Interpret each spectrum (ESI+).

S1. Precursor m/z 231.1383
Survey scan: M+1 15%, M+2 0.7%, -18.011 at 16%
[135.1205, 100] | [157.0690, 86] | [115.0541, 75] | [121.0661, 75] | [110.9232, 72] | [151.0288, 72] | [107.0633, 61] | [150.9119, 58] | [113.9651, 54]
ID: Ion formula C15H19O2+; adduct and structure open. This scan alone may not settle the call. Some main peaks are unassigned, so the spectrum may be mixed. Eluted at 452 s. CE 15.

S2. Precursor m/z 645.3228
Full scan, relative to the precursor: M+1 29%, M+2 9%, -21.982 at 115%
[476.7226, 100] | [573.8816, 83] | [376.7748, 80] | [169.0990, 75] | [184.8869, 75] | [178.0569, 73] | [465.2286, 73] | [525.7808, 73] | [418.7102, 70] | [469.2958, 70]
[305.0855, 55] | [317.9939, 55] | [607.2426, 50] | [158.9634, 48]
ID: Ion formula C33H50NaO11+; adduct and structure open. This scan alone may not settle the call. Some main peaks are unassigned, so the spectrum may be mixed. Eluted at 467 s. CE 15.

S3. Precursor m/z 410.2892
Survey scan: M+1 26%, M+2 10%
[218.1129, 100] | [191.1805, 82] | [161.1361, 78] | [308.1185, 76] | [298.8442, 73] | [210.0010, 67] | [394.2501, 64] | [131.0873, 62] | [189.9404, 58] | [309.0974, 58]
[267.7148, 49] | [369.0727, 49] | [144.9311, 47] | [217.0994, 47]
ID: Tentative composition C23H40NO5+. This scan alone may not settle the call. Some main peaks are unassigned, so the spectrum may be mixed. Eluted at 440 s. CE 15.

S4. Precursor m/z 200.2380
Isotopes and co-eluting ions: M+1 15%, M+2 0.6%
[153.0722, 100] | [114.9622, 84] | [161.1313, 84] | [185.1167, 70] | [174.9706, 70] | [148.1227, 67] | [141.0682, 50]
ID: Tentative composition C13H30N+. This scan alone may not settle the call. Some main peaks are unassigned, so the spectrum may be mixed. Eluted at 440 s. CE 15.

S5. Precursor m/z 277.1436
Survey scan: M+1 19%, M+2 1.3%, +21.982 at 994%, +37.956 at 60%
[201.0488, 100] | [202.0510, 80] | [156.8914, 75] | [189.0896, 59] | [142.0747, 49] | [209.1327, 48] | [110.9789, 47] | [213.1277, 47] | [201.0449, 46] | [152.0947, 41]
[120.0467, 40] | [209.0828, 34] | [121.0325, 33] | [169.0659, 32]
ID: Tentative composition C16H21O4+. Some main peaks are unassigned, so the spectrum may be mixed. Eluted at 451 s. CE 15.

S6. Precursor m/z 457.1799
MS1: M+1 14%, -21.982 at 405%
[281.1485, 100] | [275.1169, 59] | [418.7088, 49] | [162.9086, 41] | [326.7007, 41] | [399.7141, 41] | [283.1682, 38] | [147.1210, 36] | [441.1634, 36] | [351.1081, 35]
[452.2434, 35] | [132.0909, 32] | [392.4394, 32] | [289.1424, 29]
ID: Precursor loses C6H8O6 to 281.1485. Eluted at 471 s. CE 15.

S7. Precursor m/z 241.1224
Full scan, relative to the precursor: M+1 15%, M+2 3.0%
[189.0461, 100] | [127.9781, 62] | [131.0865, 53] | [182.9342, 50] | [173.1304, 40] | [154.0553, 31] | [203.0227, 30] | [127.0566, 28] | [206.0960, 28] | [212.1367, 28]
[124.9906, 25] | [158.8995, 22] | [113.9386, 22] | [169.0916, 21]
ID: Tentative composition C16H17O2+. This ion alone may not settle the call. Some main peaks are unassigned, so the spectrum may be mixed. Eluted at 452 s. CE 15.

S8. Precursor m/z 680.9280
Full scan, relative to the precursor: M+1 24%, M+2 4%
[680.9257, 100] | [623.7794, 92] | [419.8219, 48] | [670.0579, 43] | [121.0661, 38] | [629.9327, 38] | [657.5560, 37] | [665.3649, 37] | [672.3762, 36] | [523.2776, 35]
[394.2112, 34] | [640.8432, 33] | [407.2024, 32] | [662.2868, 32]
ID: Small ions: 121.0661 C8H9O+. Eluted at 527 s. CE 15.

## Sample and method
Acquired on: Waters SYNAPT G2-S
